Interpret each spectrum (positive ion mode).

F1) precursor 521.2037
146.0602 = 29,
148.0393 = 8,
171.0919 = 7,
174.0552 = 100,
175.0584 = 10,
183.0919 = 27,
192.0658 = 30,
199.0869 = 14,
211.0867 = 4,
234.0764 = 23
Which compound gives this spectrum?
Best ion formula, uncertain: C27H29N4O7+. This ion alone may not settle the call. Retention 5.6 min.
Peak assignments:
- 146.0602 C9H8NO+
- 148.0393 C8H6NO2+
- 171.0919 C11H11N2+
- 174.0552 C10H8NO2+
- 183.0919 C12H11N2+
- 192.0658 C10H10NO3+
- 199.0869 C12H11N2O+
- 211.0867 C13H11N2O+
- 234.0764 C12H12NO4+

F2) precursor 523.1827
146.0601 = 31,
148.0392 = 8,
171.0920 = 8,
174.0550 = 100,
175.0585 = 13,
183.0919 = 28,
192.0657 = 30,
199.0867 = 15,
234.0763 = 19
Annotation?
Small ions: 171.0920 C11H11N2+. Ranked ion formulas (unconfirmed): C26H27N4O8+ (score 0.19, explains 94%). Retention 5.6 min.

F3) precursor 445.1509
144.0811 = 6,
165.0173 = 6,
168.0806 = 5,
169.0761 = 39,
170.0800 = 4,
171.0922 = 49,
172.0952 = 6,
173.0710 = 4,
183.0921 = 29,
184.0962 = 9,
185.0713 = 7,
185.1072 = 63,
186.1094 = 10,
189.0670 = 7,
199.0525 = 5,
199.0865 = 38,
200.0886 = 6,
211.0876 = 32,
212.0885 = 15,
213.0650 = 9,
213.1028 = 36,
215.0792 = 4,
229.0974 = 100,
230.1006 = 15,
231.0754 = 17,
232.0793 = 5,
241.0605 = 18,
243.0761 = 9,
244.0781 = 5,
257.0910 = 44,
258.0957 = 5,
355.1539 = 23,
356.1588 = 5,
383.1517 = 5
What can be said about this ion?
Ion C24H21N4O5+, likely [M+H]+ of C24H20N4O5; structure open. Retention 5.6 min.
Ranked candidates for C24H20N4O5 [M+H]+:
- CC(=O)N1C(C)C(=O)N2c3ccccc3C3(CC(n4cnc5ccccc5c4=O)C(=O)O3)C21, p=0.10
- CC(=O)c1nc2ccccc2c(=O)n1C1CC2(OC1=O)c1ccccc1N1C(=O)C(C)NC12 (in silico), p=0.07
- none of these, p=0.83
Peak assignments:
- 144.0811 C10H10N+
- 168.0806 C12H10N+
- 169.0761 C11H9N2+
- 171.0922 C11H11N2+
- 173.0710 C10H9N2O+
- 183.0921 C12H11N2+
- 185.0713 C11H9N2O+
- 185.1072 C12H13N2+
- 199.0865 C12H11N2O+
- 213.0650 C12H9N2O2+
- 213.1028 C13H13N2O+
- 229.0974 C13H13N2O2+
- 241.0605 C13H9N2O3+
- 243.0761 C13H11N2O3+

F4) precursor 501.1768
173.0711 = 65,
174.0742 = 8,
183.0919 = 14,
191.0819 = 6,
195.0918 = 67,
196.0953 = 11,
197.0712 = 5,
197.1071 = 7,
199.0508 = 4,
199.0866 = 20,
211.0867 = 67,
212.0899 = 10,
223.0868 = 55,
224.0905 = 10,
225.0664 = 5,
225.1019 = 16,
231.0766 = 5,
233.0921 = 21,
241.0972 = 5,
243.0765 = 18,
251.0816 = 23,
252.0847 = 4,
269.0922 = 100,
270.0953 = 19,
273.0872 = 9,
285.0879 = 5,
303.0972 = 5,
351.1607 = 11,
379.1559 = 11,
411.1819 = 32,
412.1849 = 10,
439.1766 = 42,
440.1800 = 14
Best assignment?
Probably not a sample metabolite as such: calcium adduct ion, CaC17H36N3O9Cl+. Retention 5.7 min.

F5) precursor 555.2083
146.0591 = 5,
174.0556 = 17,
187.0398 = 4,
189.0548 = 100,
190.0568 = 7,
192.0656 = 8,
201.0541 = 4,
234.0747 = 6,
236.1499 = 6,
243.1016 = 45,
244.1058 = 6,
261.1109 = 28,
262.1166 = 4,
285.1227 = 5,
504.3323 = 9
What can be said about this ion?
Best ion formula, uncertain: C26H35O13+. Retention 5.7 min.
Peak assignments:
- 187.0398 C11H7O3+
- 189.0548 C11H9O3+
- 201.0541 C12H9O3+
- 243.1016 C15H15O3+

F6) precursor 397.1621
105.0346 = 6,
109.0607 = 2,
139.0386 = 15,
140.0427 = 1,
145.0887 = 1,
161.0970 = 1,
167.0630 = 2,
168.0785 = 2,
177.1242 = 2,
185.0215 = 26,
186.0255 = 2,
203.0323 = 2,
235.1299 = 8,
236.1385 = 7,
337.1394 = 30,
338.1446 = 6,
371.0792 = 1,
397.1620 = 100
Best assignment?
Ion C21H26NaO6+, likely [M+Na]+ of C21H26O6; structure open. Class: Coumarins and derivatives. Retention 5.9 min.
Ranked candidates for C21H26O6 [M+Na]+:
- CC(=O)OC(C)(C)C(O)CCC(C)=CCOc1ccc2ccc(=O)oc2c1 (in silico), p=0.10
- CC(=O)OC(CCC(C)=CCOc1ccc2ccc(=O)oc2c1)C(C)(C)O (in silico), p=0.09
- none of these, p=0.81
Peak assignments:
- 139.0386 C7H7O3+
- 161.0970 C11H13O+
- 177.1242 C10H18NaO+
- 185.0215 C9H6NaO3+
- 203.0323 C9H8NaO4+
- 235.1299 C12H20NaO3+
- 397.1620 C21H26NaO6+ (precursor)

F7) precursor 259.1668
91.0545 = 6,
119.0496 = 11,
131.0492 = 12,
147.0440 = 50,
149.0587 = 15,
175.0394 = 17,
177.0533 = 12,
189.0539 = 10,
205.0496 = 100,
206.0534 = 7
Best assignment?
Best ion formula, uncertain: C15H24NaO2+. This ion alone may not settle the call. Some main peaks are unassigned, so the spectrum may be mixed. Retention 5.9 min.

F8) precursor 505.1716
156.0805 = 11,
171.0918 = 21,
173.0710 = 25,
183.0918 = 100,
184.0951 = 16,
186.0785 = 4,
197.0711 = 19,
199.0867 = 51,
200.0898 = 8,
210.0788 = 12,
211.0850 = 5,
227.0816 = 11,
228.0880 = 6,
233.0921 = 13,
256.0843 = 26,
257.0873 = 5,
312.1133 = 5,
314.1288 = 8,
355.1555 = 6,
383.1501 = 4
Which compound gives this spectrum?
Ion C26H25N4O7+, likely [M+H]+ of C26H24N4O7; structure open. Class: Carboxylic acids and derivatives. Retention 5.9 min.
Ranked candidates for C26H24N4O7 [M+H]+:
- Tryptoquialanine B, CC(=O)OC(C)c1nc2ccccc2c(=O)n1C1CC2(OC1=O)c1ccccc1N1C(=O)C(C)N(O)C12, p=0.15
- CC(=O)ON1C(C)C(=O)N2c3ccccc3C3(CC(n4c(C(C)O)nc5ccccc5c4=O)C(=O)O3)C21 (in silico), p=0.04
- none of these, p=0.81
Peak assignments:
- 156.0805 C11H10N+
- 171.0918 C11H11N2+
- 173.0710 C10H9N2O+
- 183.0918 C12H11N2+
- 197.0711 C12H9N2O+
- 199.0867 C12H11N2O+
- 210.0788 C13H10N2O+•
- 227.0816 C13H11N2O2+
- 233.0921 C12H13N2O3+
- 256.0843 C14H12N2O3+•
- 312.1133 C20H14N3O+
- 314.1288 C20H16N3O+
- 355.1555 C22H19N4O+

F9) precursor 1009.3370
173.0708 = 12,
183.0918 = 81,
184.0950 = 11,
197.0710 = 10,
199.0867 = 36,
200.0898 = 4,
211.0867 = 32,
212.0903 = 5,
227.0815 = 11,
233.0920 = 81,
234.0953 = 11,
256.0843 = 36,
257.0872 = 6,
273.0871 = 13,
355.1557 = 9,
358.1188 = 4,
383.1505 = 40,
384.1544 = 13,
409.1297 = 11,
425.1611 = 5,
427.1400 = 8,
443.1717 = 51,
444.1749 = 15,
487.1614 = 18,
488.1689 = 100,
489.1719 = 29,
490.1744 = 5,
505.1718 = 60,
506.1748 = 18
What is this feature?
Ion C52H49N8O14+, likely [2M+H]+ of C26H24N4O7; structure open. Class: Carboxylic acids and derivatives. This ion alone may not settle the call. Retention 5.9 min.
Peak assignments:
- 173.0708 C10H9N2O+
- 183.0918 C12H11N2+
- 197.0710 C12H9N2O+
- 199.0867 C12H11N2O+
- 211.0867 C13H11N2O+
- 227.0815 C13H11N2O2+
- 233.0920 C12H13N2O3+
- 256.0843 C14H12N2O3+•
- 273.0871 C14H13N2O4+
- 355.1557 C22H19N4O+
- 358.1188 C21H16N3O3+
- 383.1505 C23H19N4O2+

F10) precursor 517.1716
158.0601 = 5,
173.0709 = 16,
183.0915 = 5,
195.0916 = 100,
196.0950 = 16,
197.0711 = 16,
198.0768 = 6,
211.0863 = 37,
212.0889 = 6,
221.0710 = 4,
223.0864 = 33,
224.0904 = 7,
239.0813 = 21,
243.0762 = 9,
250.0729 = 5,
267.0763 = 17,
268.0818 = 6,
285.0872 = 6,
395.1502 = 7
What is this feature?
Ranked ion formulas (unconfirmed): C27H25N4O7+ (score 0.10, explains 100%). Retention 6.0 min.

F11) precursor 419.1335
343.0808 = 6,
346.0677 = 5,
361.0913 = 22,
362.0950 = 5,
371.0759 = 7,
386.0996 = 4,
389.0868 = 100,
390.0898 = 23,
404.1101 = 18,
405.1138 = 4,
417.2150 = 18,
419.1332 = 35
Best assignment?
Tentatively 7-Hydroxy-3,3',4',5,6,8-hexamethoxyflavone, COc1ccc(-c2oc3c(OC)c(O)c(OC)c(OC)c3c(=O)c2OC)cc1OC or a related isomer (C21H22O9, [M+H]+). Class: Flavonoids. Retention 6.0 min.
Ranked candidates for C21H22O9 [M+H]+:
- COc1ccc(-c2oc3c(OC)c(OC)c(OC)c(O)c3c(=O)c2OC)cc1OC, p=0.30
- Natsudaidain, COc1ccc(-c2oc3c(OC)c(OC)c(OC)c(OC)c3c(=O)c2O)cc1OC, p=0.07
- 7-Hydroxy-3,3',4',5,6,8-hexamethoxyflavone, COc1ccc(-c2oc3c(OC)c(O)c(OC)c(OC)c3c(=O)c2OC)cc1OC, p=0.05
- Gardenin A, COc1cc(-c2cc(=O)c3c(O)c(OC)c(OC)c(OC)c3o2)cc(OC)c1OC, p=0.03
- none of these, p=0.55
Peak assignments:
- 343.0808 C18H15O7+
- 361.0913 C18H17O8+
- 371.0759 C19H15O8+
- 389.0868 C19H17O9+
- 404.1101 C20H20O9+•
- 419.1332 C21H23O9+ (precursor)

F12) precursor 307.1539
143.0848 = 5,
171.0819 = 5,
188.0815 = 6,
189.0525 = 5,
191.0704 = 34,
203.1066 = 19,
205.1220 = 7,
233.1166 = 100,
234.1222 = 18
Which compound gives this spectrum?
Ion C17H23O5+, likely [M+H]+ of C17H22O5; structure open. Retention 6.2 min.
Peak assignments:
- 143.0848 C11H11+
- 191.0704 C11H11O3+
- 203.1066 C13H15O2+
- 205.1220 C13H17O2+
- 233.1166 C14H17O3+

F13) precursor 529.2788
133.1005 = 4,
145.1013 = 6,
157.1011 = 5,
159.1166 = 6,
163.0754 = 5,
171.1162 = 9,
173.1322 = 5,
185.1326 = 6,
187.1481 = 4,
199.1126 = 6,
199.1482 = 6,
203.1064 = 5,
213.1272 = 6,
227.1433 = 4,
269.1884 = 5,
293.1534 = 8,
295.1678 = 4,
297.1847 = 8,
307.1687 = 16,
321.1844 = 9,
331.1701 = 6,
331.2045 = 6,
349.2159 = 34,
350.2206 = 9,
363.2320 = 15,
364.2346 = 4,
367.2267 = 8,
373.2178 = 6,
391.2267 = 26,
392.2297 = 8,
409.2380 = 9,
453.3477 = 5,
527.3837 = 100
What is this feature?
Ion C30H41O8+, likely [M+H]+ of C30H40O8; structure open. Retention 6.2 min.

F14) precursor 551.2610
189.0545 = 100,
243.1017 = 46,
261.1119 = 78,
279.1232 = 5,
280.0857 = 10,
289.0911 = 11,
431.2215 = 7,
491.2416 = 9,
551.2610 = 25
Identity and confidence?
Best ion formula, uncertain: C30H40NaO8+. Retention 6.2 min.
Peak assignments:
- 189.0545 C11H9O3+
- 243.1017 C15H15O3+
- 261.1119 C15H17O4+
- 279.1232 C15H19O5+
- 289.0911 C12H17O8+
- 431.2215 C28H31O4+
- 491.2416 C28H36NaO6+
- 551.2610 C30H40NaO8+ (precursor)

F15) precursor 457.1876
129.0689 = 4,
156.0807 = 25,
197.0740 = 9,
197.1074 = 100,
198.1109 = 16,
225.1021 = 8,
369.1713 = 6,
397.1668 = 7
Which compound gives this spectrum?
Best ion formula, uncertain: C26H25N4O4+. Retention 6.3 min.
Peak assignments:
- 129.0689 C10H9+
- 156.0807 C11H10N+
- 197.1074 C13H13N2+
- 225.1021 C14H13N2O+
- 369.1713 C23H21N4O+
- 397.1668 C24H21N4O2+

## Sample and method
Source given for the study: food metagenome
Acquired on: maXis
Study design: Global FoodOmics survey of fruit and vegetable metabolomes from many different foods, extracted with ethanol and profiled by untargeted LC-MS/MS. Each food item is a separate sample, with blanks and a standard mix as controls.
Extract: ethanol
Material: mold of outer skin of polluted orange
Method: dilution 1x
Dataset: GFOP - Food - Plate16 fruit/veg
